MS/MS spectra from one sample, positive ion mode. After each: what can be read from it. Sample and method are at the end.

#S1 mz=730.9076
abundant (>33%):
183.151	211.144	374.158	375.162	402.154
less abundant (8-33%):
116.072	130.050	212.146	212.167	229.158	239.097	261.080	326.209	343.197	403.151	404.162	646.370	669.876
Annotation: Small ions: 116.072 C5H10NO2+. No formula scored well. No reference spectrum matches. RT 5.5 min.

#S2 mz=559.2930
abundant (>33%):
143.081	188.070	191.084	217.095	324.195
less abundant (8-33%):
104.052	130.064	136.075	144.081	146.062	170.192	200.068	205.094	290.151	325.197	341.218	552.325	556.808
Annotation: Small ions: 170.192 C11H24N+. No formula scored well. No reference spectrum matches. RT 5.5 min.

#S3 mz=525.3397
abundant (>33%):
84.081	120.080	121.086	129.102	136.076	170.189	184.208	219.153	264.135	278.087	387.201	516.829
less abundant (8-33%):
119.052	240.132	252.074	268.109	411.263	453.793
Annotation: Small ions: 170.189 C11H24N+, 84.081 C5H10N+. Commonly read as 84.081 (lysine or pipecolate immonium), though other structures fit. No formula scored well. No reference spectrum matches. RT 5.5 min.

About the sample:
Source given for the study: environmental samples
Acquired on: maXis
Preparation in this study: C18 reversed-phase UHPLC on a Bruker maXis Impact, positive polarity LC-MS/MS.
Run details: setting: cave; material: bacterial isolate
Data set: Cave Bacteria Metabolic Profiling
Repository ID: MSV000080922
